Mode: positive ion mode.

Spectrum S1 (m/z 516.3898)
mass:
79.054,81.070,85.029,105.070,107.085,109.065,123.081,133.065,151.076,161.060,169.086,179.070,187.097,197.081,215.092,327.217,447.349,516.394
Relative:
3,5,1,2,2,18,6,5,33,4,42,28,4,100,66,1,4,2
Formula candidates: C28H54NO7+ 0.89. Assuming C28H54NO7+: fragment formulas: 215.092 C10H15O5+, 197.081 C10H13O4+, 187.097 C9H15O4+, 179.070 C10H11O3+, 169.086 C9H13O3+, 151.076 C9H11O2+, 133.065 C9H9O+, 123.081 C8H11O+, 109.065 C7H9O+, 81.070 C6H9+. Elutes at 684 s.

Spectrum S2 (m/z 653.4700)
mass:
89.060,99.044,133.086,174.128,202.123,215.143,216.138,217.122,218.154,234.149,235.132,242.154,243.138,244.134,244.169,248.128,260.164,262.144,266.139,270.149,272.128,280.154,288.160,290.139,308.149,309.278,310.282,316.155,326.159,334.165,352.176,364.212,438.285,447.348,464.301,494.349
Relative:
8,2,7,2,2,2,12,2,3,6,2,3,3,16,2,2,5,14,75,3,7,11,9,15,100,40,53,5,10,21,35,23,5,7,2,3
Fragments with one fitting formula: 133.086 C6H13O3+, 89.060 C4H9O2+. Elutes at 688 s.

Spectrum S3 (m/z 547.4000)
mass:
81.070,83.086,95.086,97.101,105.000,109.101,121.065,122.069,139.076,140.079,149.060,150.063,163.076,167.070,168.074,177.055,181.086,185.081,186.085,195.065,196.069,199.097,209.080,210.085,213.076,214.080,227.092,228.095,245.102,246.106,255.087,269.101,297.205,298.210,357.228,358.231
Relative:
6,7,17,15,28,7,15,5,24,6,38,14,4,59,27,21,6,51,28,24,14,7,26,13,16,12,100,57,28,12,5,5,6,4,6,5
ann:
C6H9+,C6H11+,C7H11+,C7H13+,-,C8H13+,C8H9O+,-,C8H11O2+,-,C9H9O2+,-,-,C9H11O3+,-,C10H9O3+,C10H13O3+,C9H13O4+,-,C10H11O4+,-,C10H15O4+,C11H13O4+,-,C10H13O5+,-,C11H15O5+,-,C11H17O6+,-,C12H15O6+,-,C17H29O4+,-,C19H33O6+,-
Best ion formula, uncertain: C33H55O6+. (p = 0.79). Elutes at 693 s.
Ranked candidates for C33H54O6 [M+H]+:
- COC(=O)CCCCCCCCCCCCCCCCCCCCCOC(=O)C=Cc1ccc(O)c(OC)c1, p=14%
- something else, p=86%

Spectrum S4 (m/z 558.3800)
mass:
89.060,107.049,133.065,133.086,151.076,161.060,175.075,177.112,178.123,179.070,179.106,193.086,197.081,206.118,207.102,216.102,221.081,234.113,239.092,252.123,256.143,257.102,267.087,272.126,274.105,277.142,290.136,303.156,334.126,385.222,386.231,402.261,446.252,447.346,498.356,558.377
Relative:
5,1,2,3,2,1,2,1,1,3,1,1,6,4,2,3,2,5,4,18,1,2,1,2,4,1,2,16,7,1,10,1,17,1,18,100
Fragments with one fitting formula: 133.086 C6H13O3+, 107.049 C7H7O+, 89.060 C4H9O2+. Elutes at 699 s.

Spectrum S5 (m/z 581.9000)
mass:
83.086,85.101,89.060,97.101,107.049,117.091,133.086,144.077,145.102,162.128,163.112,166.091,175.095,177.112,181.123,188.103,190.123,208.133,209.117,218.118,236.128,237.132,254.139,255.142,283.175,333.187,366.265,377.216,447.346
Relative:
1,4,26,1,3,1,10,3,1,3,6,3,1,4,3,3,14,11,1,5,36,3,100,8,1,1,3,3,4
Fragments with one fitting formula: 163.112 C11H15O+, 133.086 C6H13O3+, 89.060 C4H9O2+. Elutes at 702 s.

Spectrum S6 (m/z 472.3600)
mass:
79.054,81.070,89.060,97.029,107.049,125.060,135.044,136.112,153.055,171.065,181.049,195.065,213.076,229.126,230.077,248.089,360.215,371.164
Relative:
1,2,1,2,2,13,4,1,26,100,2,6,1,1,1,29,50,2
Fragments with one fitting formula: 171.065 C8H11O4+, 153.055 C8H9O3+, 125.060 C7H9O2+. Elutes at 707 s.

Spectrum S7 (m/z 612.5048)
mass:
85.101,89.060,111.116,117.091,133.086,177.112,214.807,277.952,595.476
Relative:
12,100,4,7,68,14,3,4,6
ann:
C6H13+,-,C8H15+,C6H13O2+,-,-,-,-,-
[M+NH4]+ of C32H66O9; a weak lead is CCCCCCCCCCCCCCCCOCCOCCOCCOCCOCCOCCOCCOCCO or something close to it. (p = 0.53). Elutes at 711 s.
Ranked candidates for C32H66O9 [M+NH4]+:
- CCCCCCCCCCCCCCCCOCCOCCOCCOCCOCCOCCOCCOCCO, p=53%
- something else, p=47%

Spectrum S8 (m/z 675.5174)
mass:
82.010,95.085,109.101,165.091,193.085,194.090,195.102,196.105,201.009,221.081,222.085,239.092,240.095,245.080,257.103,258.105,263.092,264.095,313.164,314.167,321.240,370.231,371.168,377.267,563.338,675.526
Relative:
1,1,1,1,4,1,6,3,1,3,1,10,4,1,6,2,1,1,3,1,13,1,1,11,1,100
Fragments with one fitting formula: 109.101 C8H13+, 95.085 C7H11+. Elutes at 718 s.

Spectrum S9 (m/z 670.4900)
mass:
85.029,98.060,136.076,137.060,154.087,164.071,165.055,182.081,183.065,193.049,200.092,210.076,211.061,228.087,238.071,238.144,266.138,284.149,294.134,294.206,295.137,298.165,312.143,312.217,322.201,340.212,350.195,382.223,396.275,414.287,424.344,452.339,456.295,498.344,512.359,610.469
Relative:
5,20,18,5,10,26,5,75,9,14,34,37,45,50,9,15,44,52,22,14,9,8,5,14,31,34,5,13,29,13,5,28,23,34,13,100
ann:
C4H5O2+,C5H8NO+,C8H10NO+,C8H9O2+,C8H12NO2+,C9H10NO2+,C9H9O3+,C9H12NO3+,C9H11O4+,C10H9O4+,C9H14NO4+,C10H12NO4+,C10H11O5+,C10H14NO5+,C11H12NO5+,C13H20NO3+,C14H20NO4+,C14H22NO5+,C15H20NO5+,C17H28NO3+,-,C15H24NO5+,C15H22NO6+,C17H30NO4+,C18H28NO4+,C18H30NO5+,C19H28NO5+,C20H32NO6+,C22H38NO5+,C22H40NO6+,C25H46NO4+,C26H46NO5+,C24H42NO7+,C27H48NO7+,C28H50NO7+,C35H64NO7+ (C2H4O2 lost)
Likely formula C37H67NO9 ([M+H]+, ion C37H68NO9+). Another ion of the same compound would help confirm this. (p = 0.81). Elutes at 722 s.

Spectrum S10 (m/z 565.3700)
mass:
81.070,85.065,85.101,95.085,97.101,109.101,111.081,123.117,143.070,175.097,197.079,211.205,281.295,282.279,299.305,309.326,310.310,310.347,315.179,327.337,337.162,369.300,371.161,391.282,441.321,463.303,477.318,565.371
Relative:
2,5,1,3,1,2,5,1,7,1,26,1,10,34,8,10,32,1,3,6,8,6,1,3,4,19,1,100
Fragments with one fitting formula: 143.070 C7H11O3+, 111.081 C7H11O+, 109.101 C8H13+, 95.085 C7H11+, 85.065 C5H9O+, 81.070 C6H9+. Elutes at 723 s.

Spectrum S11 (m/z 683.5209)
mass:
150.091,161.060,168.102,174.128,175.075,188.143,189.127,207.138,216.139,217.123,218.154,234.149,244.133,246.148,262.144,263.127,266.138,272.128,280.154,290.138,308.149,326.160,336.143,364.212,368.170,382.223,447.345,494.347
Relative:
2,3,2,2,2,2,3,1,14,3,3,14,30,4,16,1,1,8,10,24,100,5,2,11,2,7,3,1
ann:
-,-,-,-,-,-,-,-,C14H18NO+,-,-,C14H20NO2+,C15H18NO2+,-,C15H20NO3+,-,-,C16H18NO3+,C15H22NO4+,C16H20NO4+,C16H22NO5+,C16H24NO6+,-,C20H30NO5+,-,C20H32NO6+,-,-
Best ion formula, uncertain: C38H71N2O8+. (p = 0.58). Elutes at 729 s.

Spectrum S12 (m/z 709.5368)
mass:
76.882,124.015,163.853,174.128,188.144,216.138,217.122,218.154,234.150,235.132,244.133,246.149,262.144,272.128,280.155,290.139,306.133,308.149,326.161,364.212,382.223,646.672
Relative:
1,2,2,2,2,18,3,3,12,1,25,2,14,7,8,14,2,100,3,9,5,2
Formula candidates: C40H73N2O8+ 0.57. Assuming C40H73N2O8+: fragment formulas: 382.223 C20H32NO6+, 364.212 C20H30NO5+, 308.149 C16H22NO5+, 290.139 C16H20NO4+, 280.155 C15H22NO4+, 272.128 C16H18NO3+, 262.144 C15H20NO3+, 244.133 C15H18NO2+, 234.150 C14H20NO2+, 216.138 C14H18NO+. Elutes at 730 s.

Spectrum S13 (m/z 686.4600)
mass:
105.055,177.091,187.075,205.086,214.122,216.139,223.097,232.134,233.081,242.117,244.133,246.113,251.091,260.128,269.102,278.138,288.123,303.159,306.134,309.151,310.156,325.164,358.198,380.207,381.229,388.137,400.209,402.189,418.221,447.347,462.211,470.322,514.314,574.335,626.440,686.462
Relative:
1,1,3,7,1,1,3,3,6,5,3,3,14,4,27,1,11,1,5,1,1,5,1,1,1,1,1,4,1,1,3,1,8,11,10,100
Precursor loses C2H4O2 to 626.440. Formula candidates: C33H69NO11P+ 0.22; C38H65NNaO8+ 0.13. Elutes at 731 s.

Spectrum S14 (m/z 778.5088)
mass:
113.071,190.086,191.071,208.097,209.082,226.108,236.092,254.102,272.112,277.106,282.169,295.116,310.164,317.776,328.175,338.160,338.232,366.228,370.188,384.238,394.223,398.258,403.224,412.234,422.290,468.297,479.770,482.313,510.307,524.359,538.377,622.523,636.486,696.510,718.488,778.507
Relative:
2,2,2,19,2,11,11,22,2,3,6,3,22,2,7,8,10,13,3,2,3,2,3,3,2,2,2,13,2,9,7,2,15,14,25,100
Precursor loses C2H4O2 to 718.488. Fragments with one fitting formula: 113.071 C5H9N2O+. Elutes at 731 s.

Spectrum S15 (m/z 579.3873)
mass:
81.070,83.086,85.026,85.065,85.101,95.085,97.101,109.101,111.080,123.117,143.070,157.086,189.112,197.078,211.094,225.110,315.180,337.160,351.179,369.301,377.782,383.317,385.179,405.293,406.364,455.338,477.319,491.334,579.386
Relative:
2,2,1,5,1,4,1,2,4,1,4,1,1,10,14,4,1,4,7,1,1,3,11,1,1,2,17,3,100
Fragments with one fitting formula: 143.070 C7H11O3+, 123.117 C9H15+, 111.080 C7H11O+, 109.101 C8H13+, 97.101 C7H13+, 95.085 C7H11+, 85.101 C6H13+, 85.065 C5H9O+, 83.086 C6H11+, 81.070 C6H9+. Elutes at 736 s.

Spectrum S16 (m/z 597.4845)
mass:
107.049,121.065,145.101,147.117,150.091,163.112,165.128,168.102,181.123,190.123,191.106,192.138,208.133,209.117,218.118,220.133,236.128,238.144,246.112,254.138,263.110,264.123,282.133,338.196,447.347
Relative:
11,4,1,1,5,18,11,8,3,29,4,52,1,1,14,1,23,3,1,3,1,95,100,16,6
Fragments with one fitting formula: 165.128 C11H17O+, 163.112 C11H15O+, 150.091 C9H12NO+, 107.049 C7H7O+. Formula candidates: C34H65N2O6+ 0.49. Elutes at 739 s.

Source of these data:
Organism or sample type: Pseudo-nitzschia delicatissima
MS platform: Q-Exactive
Material: culture dissolved organic matter
Extract: unfiltered
Data set: Pseudonitzschia Metabolomes
Accession: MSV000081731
